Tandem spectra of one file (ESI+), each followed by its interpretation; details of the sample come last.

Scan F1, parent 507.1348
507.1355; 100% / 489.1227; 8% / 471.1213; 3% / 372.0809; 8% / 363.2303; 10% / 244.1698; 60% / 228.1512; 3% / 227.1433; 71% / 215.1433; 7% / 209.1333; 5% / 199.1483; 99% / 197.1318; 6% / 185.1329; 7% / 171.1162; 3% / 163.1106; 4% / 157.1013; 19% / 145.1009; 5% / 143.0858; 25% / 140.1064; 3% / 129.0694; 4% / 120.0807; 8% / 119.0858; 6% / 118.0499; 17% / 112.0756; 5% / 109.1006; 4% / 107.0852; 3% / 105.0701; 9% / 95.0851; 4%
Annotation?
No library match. Formula: undetermined. By mass alone: 157.1013 C12H13+, 143.0858 C11H11+, 118.0499 C4H8NO3+. Retention 6.0 min.

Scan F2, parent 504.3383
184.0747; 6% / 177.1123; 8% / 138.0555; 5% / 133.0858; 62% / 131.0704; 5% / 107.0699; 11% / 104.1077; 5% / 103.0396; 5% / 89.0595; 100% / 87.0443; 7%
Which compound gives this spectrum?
Assigned ions: 133.0858 C6H13O3+, 107.0699 C4H11O3+, 89.0595 C4H9O2+. Ion C22H50NO11+, likely [M+NH4]+ of C22H46O11; structure open. Class: Organooxygen compounds. Retention 6.1 min.
Structure candidates for C22H46O11 [M+NH4]+, most likely first: CCOCCOCCOCCOCCOCCOCCOCCOCCOCCOCCO (10%); OCCOCCOCCOCCOCCCCOCCOCCOCCOCCOCCO (7%); something else (83%)

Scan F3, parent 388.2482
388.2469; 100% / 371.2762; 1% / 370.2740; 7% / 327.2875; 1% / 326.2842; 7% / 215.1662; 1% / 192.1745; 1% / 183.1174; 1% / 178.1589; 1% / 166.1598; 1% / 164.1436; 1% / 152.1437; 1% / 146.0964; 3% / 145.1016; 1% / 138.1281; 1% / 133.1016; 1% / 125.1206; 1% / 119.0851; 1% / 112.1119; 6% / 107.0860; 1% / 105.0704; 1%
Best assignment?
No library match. Formula: undetermined. By mass alone: 146.0964 C10H12N+, 138.1281 C9H16N+, 112.1119 C7H14N+. Retention 7.0 min.

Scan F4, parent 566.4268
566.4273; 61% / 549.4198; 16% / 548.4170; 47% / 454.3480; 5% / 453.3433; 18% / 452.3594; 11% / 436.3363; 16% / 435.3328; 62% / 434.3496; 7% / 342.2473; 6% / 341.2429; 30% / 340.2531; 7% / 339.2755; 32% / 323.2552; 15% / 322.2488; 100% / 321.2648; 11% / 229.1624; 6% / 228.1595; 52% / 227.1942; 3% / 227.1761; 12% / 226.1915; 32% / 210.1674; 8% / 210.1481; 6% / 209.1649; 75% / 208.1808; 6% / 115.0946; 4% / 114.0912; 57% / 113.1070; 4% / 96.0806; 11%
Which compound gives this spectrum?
Fragments: 435.3328 C24H43N4O3+, 322.2488 C18H32N3O2+, 209.1649 C12H21N2O+. Ion formula probably C30H56N5O5+. Retention 7.6 min.
Structure candidates for C30H55N5O5 [M+H]+, most likely first: O=C1CCCCCNC(=O)CCCCCNC(=O)CCCCCNC(=O)CCCCCNC(=O)CCCCCN1 (11%); N#CCCCCCNC(=O)CCCCCNC(=O)CCCCCNC(=O)CCCCCNC(=O)CCCCCO (in silico) (7%); something else (82%)

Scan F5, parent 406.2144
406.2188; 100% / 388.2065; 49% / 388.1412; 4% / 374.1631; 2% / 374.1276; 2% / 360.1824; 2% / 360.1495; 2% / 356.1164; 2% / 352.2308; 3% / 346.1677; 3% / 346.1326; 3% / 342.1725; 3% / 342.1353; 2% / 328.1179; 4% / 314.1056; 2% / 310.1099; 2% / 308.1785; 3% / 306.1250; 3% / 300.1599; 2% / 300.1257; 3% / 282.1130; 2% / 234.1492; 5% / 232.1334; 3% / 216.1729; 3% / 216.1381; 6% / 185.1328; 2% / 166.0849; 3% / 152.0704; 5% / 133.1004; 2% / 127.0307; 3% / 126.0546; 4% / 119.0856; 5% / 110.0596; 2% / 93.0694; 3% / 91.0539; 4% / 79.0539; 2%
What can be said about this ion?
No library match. Formula: undetermined. By mass alone: 152.0704 C8H10NO2+, 126.0546 C6H8NO2+, 119.0856 C9H11+. Retention 7.0 min.

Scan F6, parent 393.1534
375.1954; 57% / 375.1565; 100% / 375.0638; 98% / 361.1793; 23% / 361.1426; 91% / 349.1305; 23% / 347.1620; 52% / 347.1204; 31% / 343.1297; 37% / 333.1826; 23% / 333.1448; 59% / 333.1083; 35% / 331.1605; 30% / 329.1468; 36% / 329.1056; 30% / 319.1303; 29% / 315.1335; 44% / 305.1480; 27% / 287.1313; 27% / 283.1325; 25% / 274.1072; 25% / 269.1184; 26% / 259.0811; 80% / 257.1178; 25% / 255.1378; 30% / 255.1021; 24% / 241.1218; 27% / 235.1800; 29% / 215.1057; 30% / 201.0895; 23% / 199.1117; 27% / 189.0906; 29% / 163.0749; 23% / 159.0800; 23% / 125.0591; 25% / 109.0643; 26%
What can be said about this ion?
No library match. Formula: undetermined. By mass alone: 159.0800 C11H11O+, 109.0643 C7H9O+. Retention 5.8 min.

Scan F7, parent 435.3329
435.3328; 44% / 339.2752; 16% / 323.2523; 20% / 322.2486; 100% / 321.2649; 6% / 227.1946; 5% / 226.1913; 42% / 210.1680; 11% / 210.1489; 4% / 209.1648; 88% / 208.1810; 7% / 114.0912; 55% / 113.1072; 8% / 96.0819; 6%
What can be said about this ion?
Ion formula probably C24H43N4O3+. Retention 6.7 min.

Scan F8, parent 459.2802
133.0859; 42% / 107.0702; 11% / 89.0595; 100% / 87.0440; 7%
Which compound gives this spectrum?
[M+H]+ of C20H42O11, probably decaethylene glycol, OCCOCCOCCOCCOCCOCCOCCOCCOCCOCCO. Retention 6.1 min.
Structure candidates for C20H42O11 [M+H]+, most likely first: decaethylene glycol, OCCOCCOCCOCCOCCOCCOCCOCCOCCOCCO (78%); something else (22%)

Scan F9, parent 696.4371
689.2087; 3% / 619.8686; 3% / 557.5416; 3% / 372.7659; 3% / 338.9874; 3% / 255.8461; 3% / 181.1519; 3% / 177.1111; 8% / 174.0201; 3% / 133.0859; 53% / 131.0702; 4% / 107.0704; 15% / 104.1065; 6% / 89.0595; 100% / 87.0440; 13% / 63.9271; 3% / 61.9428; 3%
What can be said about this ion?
[M+NH4]+ of C30H62O16, probably HO-PEG15-OH, OCCOCCOCCOCCOCCOCCOCCOCCOCCOCCOCCOCCOCCOCCOCCO. Retention 7.8 min.
Structure candidates for C30H62O16 [M+NH4]+, most likely first: HO-PEG15-OH, OCCOCCOCCOCCOCCOCCOCCOCCOCCOCCOCCOCCOCCOCCOCCO (86%); something else (14%)

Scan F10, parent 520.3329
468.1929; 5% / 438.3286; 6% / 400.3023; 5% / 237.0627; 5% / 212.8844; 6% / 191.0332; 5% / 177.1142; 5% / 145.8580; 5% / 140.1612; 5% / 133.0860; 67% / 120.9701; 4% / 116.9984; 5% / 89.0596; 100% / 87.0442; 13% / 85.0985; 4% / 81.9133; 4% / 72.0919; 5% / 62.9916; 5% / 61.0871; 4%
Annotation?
Fragments: 191.0332 C10H7O4+, 133.0860 C6H13O3+, 89.0596 C4H9O2+, 87.0442 C4H7O2+. [M+NH4]+ of C22H46O12; best candidate, uncertain: undecaethylene glycol, OCCOCCOCCOCCOCCOCCOCCOCCOCCOCCOCCO. Retention 6.5 min.
Structure candidates for C22H46O12 [M+NH4]+, most likely first: undecaethylene glycol, OCCOCCOCCOCCOCCOCCOCCOCCOCCOCCOCCO (55%); something else (45%)

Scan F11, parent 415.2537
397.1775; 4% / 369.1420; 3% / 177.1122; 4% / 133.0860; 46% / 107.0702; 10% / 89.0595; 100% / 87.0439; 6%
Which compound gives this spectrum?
Peaks explained: 177.1122 C8H17O4+, 133.0860 C6H13O3+, 107.0702 C4H11O3+, 89.0595 C4H9O2+, 87.0439 C4H7O2+. [M+H]+ of C18H38O10, probably Nonaethylene glycol, OCCOCCOCCOCCOCCOCCOCCOCCOCCO. Retention 5.7 min.
Structure candidates for C18H38O10 [M+H]+, most likely first: Nonaethylene glycol, OCCOCCOCCOCCOCCOCCOCCOCCOCCO (80%); something else (20%)

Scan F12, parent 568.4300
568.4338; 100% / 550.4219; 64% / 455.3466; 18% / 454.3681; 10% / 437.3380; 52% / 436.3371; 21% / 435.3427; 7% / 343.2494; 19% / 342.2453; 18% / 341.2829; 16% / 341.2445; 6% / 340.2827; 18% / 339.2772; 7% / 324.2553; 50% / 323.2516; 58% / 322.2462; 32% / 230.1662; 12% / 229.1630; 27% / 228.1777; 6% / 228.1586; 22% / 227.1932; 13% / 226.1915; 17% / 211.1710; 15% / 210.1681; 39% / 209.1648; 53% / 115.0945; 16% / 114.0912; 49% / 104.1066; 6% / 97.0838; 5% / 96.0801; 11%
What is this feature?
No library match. Formula: undetermined. By mass alone: 114.0912 C6H12NO+, 104.1066 C5H14NO+. Retention 7.7 min.

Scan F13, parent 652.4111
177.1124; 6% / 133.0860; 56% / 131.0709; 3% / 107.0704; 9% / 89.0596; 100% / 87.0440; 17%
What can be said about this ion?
[M+NH4]+ of C28H58O15, probably HO-PEG14-OH, OCCOCCOCCOCCOCCOCCOCCOCCOCCOCCOCCOCCOCCOCCO. Retention 7.5 min.
Structure candidates for C28H58O15 [M+NH4]+, most likely first: HO-PEG14-OH, OCCOCCOCCOCCOCCOCCOCCOCCOCCOCCOCCOCCOCCOCCO (86%); something else (14%)

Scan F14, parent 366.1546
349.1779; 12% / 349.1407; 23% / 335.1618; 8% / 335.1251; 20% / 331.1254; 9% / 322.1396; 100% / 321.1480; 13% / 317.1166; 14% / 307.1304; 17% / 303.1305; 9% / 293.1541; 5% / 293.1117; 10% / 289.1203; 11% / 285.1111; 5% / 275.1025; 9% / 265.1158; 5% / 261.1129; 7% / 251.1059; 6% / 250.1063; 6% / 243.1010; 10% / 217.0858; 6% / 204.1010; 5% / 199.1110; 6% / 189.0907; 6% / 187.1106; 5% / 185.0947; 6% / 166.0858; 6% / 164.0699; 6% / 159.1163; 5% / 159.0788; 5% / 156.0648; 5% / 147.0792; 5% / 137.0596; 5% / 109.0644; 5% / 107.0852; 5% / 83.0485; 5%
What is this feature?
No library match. Formula: undetermined. By mass alone: 137.0596 C8H9O2+, 109.0644 C7H9O+, 107.0852 C8H11+. Retention 5.7 min.

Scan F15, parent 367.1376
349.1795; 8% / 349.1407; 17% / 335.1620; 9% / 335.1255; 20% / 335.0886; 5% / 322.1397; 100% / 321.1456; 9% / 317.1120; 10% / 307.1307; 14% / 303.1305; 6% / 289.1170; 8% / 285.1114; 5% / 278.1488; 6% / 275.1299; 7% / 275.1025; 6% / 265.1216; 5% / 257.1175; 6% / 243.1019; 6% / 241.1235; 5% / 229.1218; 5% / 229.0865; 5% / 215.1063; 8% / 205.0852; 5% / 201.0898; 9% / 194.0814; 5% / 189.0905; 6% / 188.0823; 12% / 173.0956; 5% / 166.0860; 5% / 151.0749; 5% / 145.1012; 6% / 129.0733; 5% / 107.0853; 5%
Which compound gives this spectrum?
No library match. Formula: undetermined. By mass alone: 145.1012 C11H13+, 107.0853 C8H11+. Retention 5.9 min.

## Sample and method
Source given for the study: environmental samples
Acquired on: Q Exactive
Preparation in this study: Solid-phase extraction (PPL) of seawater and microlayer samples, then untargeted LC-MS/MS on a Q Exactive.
This injection: material: total organic matter; extract: solid-phase extraction (PPL); setting: seaspray mesocosm
Data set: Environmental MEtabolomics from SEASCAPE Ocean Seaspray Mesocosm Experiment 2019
